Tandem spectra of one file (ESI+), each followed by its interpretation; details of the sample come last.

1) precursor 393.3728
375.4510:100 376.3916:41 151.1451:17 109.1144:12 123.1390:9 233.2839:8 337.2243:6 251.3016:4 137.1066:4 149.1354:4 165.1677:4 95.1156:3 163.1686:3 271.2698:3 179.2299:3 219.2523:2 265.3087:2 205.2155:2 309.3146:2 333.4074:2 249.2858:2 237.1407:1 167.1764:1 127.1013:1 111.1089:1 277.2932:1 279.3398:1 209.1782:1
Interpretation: Tentative composition C26H49O2+. A better scan would help confirm this. Some main peaks are unassigned, so the spectrum may be mixed. Eluted at 23.4 min.

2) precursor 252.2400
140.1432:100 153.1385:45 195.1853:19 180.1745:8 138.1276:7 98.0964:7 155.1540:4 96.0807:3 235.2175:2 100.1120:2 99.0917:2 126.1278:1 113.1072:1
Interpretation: Formula: undetermined. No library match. Eluted at 23.5 min.

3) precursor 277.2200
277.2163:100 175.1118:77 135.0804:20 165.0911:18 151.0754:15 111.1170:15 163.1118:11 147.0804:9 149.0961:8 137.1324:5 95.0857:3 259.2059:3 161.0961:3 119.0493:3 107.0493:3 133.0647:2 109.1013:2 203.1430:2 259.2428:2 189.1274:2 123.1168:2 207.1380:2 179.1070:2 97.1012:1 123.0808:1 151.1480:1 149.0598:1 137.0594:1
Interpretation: Formula: undetermined. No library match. Eluted at 23.3 min.

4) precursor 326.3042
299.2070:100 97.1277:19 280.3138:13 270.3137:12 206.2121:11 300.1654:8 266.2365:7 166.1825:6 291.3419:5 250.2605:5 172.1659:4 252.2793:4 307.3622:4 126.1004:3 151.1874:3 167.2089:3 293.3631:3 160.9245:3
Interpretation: Composition C20H40NO2+; not identified further. Some main peaks are unassigned, so the spectrum may be mixed. Eluted at 23.8 min.

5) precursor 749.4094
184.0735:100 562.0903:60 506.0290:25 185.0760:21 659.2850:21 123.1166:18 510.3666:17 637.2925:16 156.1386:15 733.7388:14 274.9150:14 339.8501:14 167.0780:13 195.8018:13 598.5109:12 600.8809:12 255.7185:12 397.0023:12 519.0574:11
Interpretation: Small ions: 156.1386 C9H18NO+, 123.1166 C9H15+. Formula: undetermined. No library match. Eluted at 24.2 min.

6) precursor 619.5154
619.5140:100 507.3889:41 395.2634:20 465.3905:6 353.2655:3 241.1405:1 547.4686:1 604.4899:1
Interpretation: Likely inorganic or metal-containing ion. A better scan would help confirm this. Confidence 0.76. Eluted at 23.5 min.

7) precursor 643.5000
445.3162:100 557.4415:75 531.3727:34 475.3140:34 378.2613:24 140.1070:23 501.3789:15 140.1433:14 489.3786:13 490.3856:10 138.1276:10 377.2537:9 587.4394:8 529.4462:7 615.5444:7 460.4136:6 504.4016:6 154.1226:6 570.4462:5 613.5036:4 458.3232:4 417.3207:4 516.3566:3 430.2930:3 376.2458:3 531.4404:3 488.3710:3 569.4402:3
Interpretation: Likely inorganic or metal-containing ion. A better scan would help confirm this. Confidence 0.78. Eluted at 23.4 min.

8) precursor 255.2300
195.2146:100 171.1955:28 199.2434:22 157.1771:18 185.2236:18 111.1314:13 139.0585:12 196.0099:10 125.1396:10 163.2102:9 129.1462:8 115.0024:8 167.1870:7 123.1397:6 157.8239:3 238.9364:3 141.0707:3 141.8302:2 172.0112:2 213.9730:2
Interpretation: Tentative composition C16H31O2+. A better scan would help confirm this. Some main peaks are unassigned, so the spectrum may be mixed. Eluted at 23.8 min.

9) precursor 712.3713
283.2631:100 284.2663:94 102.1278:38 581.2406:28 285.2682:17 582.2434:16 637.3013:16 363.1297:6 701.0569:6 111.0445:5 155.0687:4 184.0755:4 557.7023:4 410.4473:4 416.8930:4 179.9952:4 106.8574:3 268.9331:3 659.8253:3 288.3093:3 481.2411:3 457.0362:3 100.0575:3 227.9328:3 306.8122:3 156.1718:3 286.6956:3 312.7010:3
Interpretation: Small ions: 111.0445 C6H7O2+, 102.1278 C6H16N+. Formula: undetermined. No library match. Eluted at 24.3 min.

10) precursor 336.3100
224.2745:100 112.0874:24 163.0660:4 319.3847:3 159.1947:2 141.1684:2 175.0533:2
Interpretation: Composition C19H38N5+; not identified further. A better scan would help confirm this. Some main peaks are unassigned, so the spectrum may be mixed. Eluted at 24.1 min.

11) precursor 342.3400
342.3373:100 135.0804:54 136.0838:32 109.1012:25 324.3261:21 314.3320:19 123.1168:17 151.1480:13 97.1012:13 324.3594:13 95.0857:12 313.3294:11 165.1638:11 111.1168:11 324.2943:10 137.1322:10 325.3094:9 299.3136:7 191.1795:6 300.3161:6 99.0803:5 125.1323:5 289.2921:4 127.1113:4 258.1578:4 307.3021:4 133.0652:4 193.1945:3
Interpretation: Small ions: 137.1322 C10H17+, 125.1323 C9H17+, 123.1168 C9H15+, 111.1168 C8H15+, 109.1012 C8H13+, 97.1012 C7H13+, 95.0857 C7H11+. Formula: undetermined. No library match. Eluted at 22.9 min.

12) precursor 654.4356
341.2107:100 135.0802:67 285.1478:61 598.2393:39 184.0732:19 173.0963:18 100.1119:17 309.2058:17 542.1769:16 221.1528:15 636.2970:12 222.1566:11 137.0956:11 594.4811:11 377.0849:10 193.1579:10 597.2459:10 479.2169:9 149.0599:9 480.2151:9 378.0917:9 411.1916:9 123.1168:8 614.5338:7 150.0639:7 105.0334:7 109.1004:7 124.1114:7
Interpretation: Tentative composition C39H60NO7+. Confidence 0.51. Eluted at 23.0 min.
Peak formulas, by exact mass: 341.2107 C22H29O3+ | 309.2058 C18H29O4+ | 285.1478 C18H21O3+ | 221.1528 C14H21O2+ | 193.1579 C13H21O+ | 184.0732 C9H12O4+• | 173.0963 C12H13O+ | 149.0599 C9H9O2+ | 137.0956 C9H13O+ | 135.0802 C9H11O+ | 123.1168 C9H15+ | 109.1004 C8H13+ | 105.0334 C7H5O+

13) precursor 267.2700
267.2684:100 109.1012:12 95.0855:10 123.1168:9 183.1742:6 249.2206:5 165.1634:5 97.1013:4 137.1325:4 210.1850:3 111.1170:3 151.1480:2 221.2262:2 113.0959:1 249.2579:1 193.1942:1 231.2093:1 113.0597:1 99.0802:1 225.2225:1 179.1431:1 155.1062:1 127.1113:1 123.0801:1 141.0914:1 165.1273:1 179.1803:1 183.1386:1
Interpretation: Likely formula C18H34O ([M+H]+, ion C18H35O+). Confidence 0.73. Eluted at 22.9 min.
Peak formulas, by exact mass: 267.2684 precursor | 249.2579 C18H33+ (loss of H2O) | 225.2225 C15H29O+ (loss of C3H6) | 221.2262 C16H29+ (loss of C2H6O) | 193.1942 C14H25+ (loss of C4H10O) | 183.1742 C12H23O+ (loss of C6H12) | 179.1803 C13H23+ (loss of C5H12O) | 165.1634 C12H21+ (loss of C6H14O) | 151.1480 C11H19+ (loss of C7H16O) | 137.1325 C10H17+ (loss of C8H18O) | 127.1113 C8H15O+ (loss of C10H20) | 123.1168 C9H15+ (loss of C9H20O) | 113.0959 C7H13O+ (loss of C11H22) | 111.1170 C8H15+ (loss of C10H20O) | 109.1012 C8H13+ (loss of C10H22O) | 99.0802 C6H11O+ (loss of C12H24) | 97.1013 C7H13+ (loss of C11H22O) | 95.0855 C7H11+ (loss of C11H24O)

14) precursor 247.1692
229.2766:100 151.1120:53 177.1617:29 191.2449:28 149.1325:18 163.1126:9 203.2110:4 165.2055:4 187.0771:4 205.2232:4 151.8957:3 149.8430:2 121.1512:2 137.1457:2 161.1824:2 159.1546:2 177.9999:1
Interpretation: Composition C16H23O2+; not identified further. A better scan would help confirm this. Some main peaks are unassigned, so the spectrum may be mixed. Eluted at 22.9 min.

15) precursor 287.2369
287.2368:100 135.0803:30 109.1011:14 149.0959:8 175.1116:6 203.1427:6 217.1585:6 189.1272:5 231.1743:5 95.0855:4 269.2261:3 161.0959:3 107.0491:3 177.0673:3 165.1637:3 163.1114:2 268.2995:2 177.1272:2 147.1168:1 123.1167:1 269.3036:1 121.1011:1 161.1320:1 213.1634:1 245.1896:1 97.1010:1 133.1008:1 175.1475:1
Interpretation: Likely formula C20H30O ([M+H]+, ion C20H31O+). Confidence 0.83. Eluted at 23.6 min.
Peak formulas, by exact mass: 287.2368 precursor | 269.2261 C20H29+ (loss of H2O) | 231.1743 C16H23O+ (loss of C4H8) | 217.1585 C15H21O+ (loss of C5H10) | 203.1427 C14H19O+ (loss of C6H12) | 189.1272 C13H17O+ (loss of C7H14) | 177.1272 C12H17O+ (loss of C8H14) | 175.1116 C12H15O+ (loss of C8H16) | 165.1637 C12H21+ (loss of C8H10O) | 163.1114 C11H15O+ (loss of C9H16) | 161.0959 C11H13O+ (loss of C9H18) | 149.0959 C10H13O+ (loss of C10H18) | 147.1168 C11H15+ (loss of C9H16O) | 135.0803 C9H11O+ (loss of C11H20) | 123.1167 C9H15+ (loss of C11H16O) | 109.1011 C8H13+ (loss of C12H18O) | 107.0491 C7H7O+ (loss of C13H24) | 95.0855 C7H11+ (loss of C13H20O)

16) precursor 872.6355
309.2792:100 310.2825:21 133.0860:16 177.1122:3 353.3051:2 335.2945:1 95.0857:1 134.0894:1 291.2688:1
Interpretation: Likely formula C44H86O15 ([M+NH4]+, ion C44H90NO15+). Confidence 0.81. Eluted at 24.2 min.
Ranked candidates for C44H86O15 [M+NH4]+: CCCCCCCCC=CCCCCCCCC(=O)OCCOCCOCCOCCOCCOCCOCCOCCOCCOCCOCCOCCOCCO (in silico) (20%) | other (80%)
Peak formulas, by exact mass: 309.2792 C20H37O2+ | 133.0860 C6H13O3+

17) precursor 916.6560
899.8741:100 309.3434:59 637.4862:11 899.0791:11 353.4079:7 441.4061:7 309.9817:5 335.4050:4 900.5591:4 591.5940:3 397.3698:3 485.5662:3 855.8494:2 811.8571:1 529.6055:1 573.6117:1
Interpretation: Tentative composition C46H94NO16+. A better scan would help confirm this. Some main peaks are unassigned, so the spectrum may be mixed. Eluted at 23.9 min.

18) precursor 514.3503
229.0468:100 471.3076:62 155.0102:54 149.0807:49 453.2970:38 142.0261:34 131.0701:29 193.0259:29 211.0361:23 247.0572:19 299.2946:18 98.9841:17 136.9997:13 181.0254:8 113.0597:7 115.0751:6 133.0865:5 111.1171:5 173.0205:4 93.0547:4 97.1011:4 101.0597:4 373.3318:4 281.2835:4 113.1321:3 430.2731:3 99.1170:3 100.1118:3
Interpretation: Tentative composition C24H53NO8P+. Confidence 0.77. Eluted at 23.1 min.
Peak formulas, by exact mass: 471.3076 C22H48O8P+ (loss of C2H5N) | 453.2970 C22H46O7P+ (loss of C2H7NO) | 299.2946 C19H39O2+ | 247.0572 C6H16O8P+ | 229.0468 C6H14O7P+ | 211.0361 C6H12O6P+ | 193.0259 C6H10O5P+ | 181.0254 C5H10O5P+ | 173.0205 C3H10O6P+ | 155.0102 C3H8O5P+ | 149.0807 C6H13O4+ | 136.9997 C3H6O4P+ | 133.0865 C6H13O3+ | 131.0701 C6H11O3+ | 115.0751 C6H11O2+ | 113.0597 C6H9O2+ | 111.1171 C8H15+ | 98.9841 H4O4P+ | 97.1011 C7H13+ | 93.0547 C3H9O3+

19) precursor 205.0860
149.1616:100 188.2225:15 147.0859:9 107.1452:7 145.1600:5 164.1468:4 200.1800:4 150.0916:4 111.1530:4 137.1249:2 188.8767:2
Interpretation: Composition C12H13O3+; not identified further. A better scan would help confirm this. Some main peaks are unassigned, so the spectrum may be mixed. Eluted at 23.3 min.

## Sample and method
Species: Homo sapiens
Acquired on: LTQ Orbitrap Velos
Study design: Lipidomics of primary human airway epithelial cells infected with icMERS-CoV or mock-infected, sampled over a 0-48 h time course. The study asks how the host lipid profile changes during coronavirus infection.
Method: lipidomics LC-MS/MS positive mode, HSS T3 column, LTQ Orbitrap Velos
Treatment: mock infection
Time: 48 h
Material: primary human airway epithelial cells
Title: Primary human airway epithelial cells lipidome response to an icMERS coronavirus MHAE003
